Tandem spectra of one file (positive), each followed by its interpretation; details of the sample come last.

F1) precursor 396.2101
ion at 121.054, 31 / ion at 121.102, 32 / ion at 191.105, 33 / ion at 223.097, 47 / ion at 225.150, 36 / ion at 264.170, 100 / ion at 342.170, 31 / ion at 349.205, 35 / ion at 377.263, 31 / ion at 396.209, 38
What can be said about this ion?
Mass differences fit C5H8O4 to 264.170. Fragments with one fitting formula: 121.102 C9H13+. Formula: undetermined. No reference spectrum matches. Retention time: 224 s.

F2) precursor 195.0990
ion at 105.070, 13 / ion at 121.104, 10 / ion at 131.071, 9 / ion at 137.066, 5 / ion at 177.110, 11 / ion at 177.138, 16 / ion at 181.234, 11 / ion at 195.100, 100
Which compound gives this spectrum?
Ion formula probably C9H16NaO3+. This scan alone may not settle the call. Retention time: 225 s.

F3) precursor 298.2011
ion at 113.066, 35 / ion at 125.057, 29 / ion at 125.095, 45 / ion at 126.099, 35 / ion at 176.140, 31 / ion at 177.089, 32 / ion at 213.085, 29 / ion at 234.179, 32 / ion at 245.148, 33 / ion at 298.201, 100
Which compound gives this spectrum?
Ion formula probably C16H28NO4+. Some main peaks are unassigned, so the spectrum may be mixed. Retention time: 228 s.

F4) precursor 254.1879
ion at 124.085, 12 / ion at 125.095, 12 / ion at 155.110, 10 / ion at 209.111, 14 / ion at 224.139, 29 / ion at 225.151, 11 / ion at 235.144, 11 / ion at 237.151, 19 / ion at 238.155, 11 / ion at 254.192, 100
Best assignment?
Ion formula probably C18H24N+. This scan alone may not settle the call. Retention time: 228 s.

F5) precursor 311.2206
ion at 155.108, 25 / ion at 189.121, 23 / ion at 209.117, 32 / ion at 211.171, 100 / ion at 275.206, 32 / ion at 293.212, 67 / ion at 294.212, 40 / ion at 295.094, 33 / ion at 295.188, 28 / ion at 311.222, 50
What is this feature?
Mass differences fit H2O to 293.212. Ion formula probably C18H31O4+. Some main peaks are unassigned, so the spectrum may be mixed. Retention time: 230 s.

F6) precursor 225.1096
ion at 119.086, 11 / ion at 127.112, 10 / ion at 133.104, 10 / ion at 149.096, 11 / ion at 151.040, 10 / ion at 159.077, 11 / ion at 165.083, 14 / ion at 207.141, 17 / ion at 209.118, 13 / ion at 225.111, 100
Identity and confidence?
The ion is C10H18NaO4+. Another ion of the same compound would help confirm this. Retention time: 232 s.

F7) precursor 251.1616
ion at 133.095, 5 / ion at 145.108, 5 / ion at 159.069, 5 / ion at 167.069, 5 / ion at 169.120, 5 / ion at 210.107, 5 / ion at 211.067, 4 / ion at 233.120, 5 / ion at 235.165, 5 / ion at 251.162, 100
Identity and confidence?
Ion formula probably C15H23O3+. This scan alone may not settle the call. Retention time: 233 s.

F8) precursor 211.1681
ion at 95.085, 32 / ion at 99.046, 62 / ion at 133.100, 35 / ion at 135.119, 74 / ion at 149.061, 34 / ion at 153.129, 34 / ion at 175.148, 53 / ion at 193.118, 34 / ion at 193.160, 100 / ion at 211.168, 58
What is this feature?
Mass differences fit H2O to 193.160, 2 H2O to 175.148. Ion formula probably C13H23O2+. Estimated probability 0.81. Retention time: 233 s.

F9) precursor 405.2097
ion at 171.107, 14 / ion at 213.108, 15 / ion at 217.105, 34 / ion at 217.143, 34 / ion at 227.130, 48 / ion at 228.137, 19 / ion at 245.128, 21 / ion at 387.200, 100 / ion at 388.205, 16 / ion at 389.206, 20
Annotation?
Mass differences fit H2O to 387.200. Candidate ion formulas, none certain: C21H27F2N4O2+ (score 0.79, explains 87%). Top candidate: [M+H]+ of C21H26F2N4O2. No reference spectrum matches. Retention time: 234 s.

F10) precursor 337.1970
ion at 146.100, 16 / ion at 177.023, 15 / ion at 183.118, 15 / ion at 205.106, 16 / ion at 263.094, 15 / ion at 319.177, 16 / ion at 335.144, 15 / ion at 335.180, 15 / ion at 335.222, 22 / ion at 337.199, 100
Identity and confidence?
Ion formula probably C15H25N6O3+. This scan alone may not settle the call. Retention time: 235 s.

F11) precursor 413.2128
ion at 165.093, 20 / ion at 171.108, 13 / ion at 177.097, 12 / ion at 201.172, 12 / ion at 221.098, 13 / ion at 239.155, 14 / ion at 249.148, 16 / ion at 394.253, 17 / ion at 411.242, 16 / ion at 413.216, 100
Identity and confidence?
The ion is C19H34NaO8+. Another ion of the same compound would help confirm this. Retention time: 235 s.

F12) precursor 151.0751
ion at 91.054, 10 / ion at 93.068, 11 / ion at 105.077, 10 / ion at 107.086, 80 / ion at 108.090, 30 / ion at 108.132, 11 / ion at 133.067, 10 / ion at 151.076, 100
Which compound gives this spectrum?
Mass differences fit CO2 to 107.086, C2H4O2 to 91.054. C9H11O2+; most likely C9H10O2 as [M+H]+. No structure assigned. This scan alone may not settle the call. Estimated probability 0.89. Retention time: 236 s.
Ranked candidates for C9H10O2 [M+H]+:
  Hydrocinnamic acid, O=C(O)CCc1ccccc1, p=39%
  3,5-dimethylbenzoic acid, Cc1cc(C)cc(C(=O)O)c1, p=4%
  2'-methoxyacetophenone, COc1ccccc1C(C)=O, p=4%
  2,4-dimethylbenzoic acid, Cc1ccc(C(=O)O)c(C)c1, p=3%
  not listed, p=50%

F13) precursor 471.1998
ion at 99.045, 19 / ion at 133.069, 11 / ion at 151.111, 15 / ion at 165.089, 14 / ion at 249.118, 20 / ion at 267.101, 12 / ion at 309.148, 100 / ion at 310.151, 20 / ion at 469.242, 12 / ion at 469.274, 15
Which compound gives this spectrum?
Mass differences fit C6H10O5 to 309.148. Ion formula probably C26H31O8+. This scan alone may not settle the call. Estimated probability 0.75. Retention time: 238 s.

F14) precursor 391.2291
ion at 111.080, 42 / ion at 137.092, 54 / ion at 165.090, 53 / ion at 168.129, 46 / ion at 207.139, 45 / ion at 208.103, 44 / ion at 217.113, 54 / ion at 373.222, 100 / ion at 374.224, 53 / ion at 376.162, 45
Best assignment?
Mass differences fit H2O to 373.222. The ion is C19H35O8+. This scan alone may not settle the call. Some main peaks are unassigned, so the spectrum may be mixed. Retention time: 238 s.

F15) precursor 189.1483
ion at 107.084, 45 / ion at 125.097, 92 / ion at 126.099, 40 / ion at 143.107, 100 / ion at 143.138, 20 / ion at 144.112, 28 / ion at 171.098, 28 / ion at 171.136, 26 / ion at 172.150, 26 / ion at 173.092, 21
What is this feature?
Mass differences fit H2O to 171.136, C2H6O to 143.107. C10H21O3+; most likely C10H20O3 as [M+H]+. No structure assigned. This scan alone may not settle the call. Estimated probability 0.83. Retention time: 238 s.
Ranked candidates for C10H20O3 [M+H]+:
  r-ethyl-3-hydroxyoctanoate, CCCCCC(O)CC(=O)OCC, p=25%
  ethyl 8-hydroxyoctanoate, CCOC(=O)CCCCCCCO, p=8%
  CCOC(=O)CCC(C)CC(C)O (in silico), p=3%
  not listed, p=64%

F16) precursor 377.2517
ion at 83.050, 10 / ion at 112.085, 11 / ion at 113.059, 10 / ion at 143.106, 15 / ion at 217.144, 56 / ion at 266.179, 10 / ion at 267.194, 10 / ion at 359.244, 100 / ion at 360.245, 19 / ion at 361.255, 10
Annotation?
Mass differences fit H2O to 359.244. Ion formula probably C19H37O7+. Retention time: 239 s.

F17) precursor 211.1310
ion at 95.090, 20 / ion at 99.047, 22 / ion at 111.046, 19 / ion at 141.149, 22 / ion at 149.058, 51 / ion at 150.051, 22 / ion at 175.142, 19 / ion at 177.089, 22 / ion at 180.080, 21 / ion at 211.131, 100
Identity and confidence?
Ion formula probably C12H19O3+. This scan alone may not settle the call. Some main peaks are unassigned, so the spectrum may be mixed. Retention time: 239 s.

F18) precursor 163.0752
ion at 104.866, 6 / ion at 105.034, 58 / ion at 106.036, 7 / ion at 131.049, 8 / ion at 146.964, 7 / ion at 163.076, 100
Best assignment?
Mass differences fit CH4O to 131.049. Ion formula probably C10H11O2+. Possibly formed in the source. Estimated probability 0.78. Retention time: 242 s.

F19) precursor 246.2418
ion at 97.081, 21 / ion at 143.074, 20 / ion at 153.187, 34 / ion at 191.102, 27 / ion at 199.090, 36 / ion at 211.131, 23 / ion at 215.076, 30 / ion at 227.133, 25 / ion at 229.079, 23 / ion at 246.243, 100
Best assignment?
Ion formula probably C14H32NO2+. This scan alone may not settle the call. Some main peaks are unassigned, so the spectrum may be mixed. Retention time: 242 s.

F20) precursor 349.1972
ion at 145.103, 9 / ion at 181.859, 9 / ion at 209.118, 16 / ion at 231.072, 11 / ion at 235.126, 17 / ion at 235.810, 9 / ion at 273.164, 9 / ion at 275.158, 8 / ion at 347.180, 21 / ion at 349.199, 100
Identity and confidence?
Ion formula probably C20H29O5+. This scan alone may not settle the call. Retention time: 244 s.

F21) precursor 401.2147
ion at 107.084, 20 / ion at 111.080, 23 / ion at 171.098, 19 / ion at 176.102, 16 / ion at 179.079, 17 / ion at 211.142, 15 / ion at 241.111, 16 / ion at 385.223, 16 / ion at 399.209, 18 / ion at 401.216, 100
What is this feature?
Ion formula probably C20H33O8+. Another ion of the same compound would help confirm this. Some main peaks are unassigned, so the spectrum may be mixed. Retention time: 244 s.

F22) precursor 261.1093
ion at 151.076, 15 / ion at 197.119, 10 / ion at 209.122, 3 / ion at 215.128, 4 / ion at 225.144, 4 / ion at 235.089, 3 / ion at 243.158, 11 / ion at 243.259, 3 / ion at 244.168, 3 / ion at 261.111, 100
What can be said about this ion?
Ion formula probably C13H18NaO4+. Another ion of the same compound would help confirm this. Retention time: 245 s.

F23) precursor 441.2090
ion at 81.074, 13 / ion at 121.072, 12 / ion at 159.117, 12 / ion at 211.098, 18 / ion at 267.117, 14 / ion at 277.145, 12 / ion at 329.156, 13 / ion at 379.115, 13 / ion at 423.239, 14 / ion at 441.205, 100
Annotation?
Ion formula probably C20H34NaO9+. Another ion of the same compound would help confirm this. Retention time: 245 s.

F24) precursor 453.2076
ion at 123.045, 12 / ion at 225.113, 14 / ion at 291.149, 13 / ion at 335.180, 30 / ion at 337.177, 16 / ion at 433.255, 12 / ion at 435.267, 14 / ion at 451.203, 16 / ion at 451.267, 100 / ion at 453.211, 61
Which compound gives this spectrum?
Ion formula probably C21H34NaO9+. Another ion of the same compound would help confirm this. Some main peaks are unassigned, so the spectrum may be mixed. Retention time: 245 s.

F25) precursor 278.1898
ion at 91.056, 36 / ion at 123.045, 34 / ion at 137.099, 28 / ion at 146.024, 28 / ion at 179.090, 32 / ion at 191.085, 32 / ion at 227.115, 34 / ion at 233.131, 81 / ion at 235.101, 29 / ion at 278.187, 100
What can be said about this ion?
Mass differences fit C2H7N to 233.131. Ion formula probably C20H24N+. This scan alone may not settle the call. Some main peaks are unassigned, so the spectrum may be mixed. Retention time: 245 s.

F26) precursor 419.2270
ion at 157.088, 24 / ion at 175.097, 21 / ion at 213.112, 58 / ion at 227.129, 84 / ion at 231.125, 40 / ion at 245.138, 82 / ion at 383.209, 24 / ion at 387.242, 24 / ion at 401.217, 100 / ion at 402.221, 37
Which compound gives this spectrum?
Mass differences fit H2O to 401.217, 2 H2O to 383.209. Ion formula probably C20H35O9+. Retention time: 248 s.

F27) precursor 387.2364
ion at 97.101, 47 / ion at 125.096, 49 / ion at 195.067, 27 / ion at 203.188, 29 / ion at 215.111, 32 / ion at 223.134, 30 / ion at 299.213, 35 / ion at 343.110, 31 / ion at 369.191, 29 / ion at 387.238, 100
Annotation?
Ion formula probably C20H35O7+. Another ion of the same compound would help confirm this. Some main peaks are unassigned, so the spectrum may be mixed. Retention time: 248 s.

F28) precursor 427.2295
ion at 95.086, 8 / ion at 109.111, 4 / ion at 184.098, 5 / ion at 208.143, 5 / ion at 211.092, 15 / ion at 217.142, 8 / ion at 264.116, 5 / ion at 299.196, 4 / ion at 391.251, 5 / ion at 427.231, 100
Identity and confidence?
Ion formula probably C21H34F2NaO5+. Another ion of the same compound would help confirm this. Estimated probability 0.57. Retention time: 248 s.

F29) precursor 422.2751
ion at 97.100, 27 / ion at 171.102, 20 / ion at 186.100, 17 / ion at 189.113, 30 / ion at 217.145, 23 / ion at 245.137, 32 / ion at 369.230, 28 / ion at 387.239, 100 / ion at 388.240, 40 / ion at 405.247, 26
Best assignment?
Mass differences fit NH3 to 405.247, H2O + NH3 to 387.239. Ion formula probably C21H38F2NO5+. This scan alone may not settle the call. Estimated probability 0.62. Retention time: 251 s.
Ranked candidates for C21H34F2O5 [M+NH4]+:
  cobiprostone, CCC(C)CC(F)(F)C1(O)CCC2C(CC(=O)C2CCCCCCC(=O)O)O1, p=26%
  not listed, p=74%

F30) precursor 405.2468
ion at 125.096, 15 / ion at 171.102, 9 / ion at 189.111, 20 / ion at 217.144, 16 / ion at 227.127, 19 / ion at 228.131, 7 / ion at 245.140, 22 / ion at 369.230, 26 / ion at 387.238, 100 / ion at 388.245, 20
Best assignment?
Mass differences fit H2O to 387.238, 2 H2O to 369.230. Ion formula probably C20H37O8+. Retention time: 252 s.

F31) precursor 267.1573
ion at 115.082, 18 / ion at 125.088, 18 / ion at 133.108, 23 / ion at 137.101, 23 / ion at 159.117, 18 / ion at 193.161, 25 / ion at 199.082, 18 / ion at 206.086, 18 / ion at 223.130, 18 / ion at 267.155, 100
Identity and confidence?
Formula: undetermined. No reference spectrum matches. Retention time: 255 s.

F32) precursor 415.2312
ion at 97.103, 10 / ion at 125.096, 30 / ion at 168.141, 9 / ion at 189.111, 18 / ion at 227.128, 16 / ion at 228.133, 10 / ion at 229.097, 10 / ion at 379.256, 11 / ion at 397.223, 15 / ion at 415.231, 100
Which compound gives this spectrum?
Mass differences fit H2O to 397.223. The ion is C21H35O8+. This scan alone may not settle the call. Retention time: 256 s.

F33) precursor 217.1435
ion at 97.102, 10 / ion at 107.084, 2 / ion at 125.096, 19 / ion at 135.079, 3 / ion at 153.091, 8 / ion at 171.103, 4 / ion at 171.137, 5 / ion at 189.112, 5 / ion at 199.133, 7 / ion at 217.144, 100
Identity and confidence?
Mass differences fit H2O to 199.133, C2H4 to 189.112, CH2O2 to 171.137, C2H6O to 171.103. Tentatively azelaic acid monoethyl ester, CCOC(=O)CCCCCCCC(=O)O (C11H20O4, [M+H]+). Estimated probability 0.51. Retention time: 257 s.
Ranked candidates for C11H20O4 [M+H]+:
  azelaic acid monoethyl ester, CCOC(=O)CCCCCCCC(=O)O, p=51%
  Undecanedioic acid, O=C(O)CCCCCCCCCC(=O)O, p=3%
  not listed, p=46%

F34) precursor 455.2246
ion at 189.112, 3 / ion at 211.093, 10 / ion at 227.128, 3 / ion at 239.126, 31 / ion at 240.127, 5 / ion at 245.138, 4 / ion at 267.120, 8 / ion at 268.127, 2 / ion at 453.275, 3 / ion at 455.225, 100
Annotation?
Ion formula probably C21H36NaO9+. Retention time: 258 s.

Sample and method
MS platform: maXis
Sample: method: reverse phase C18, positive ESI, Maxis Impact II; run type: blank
Study: Lululemon clothes study
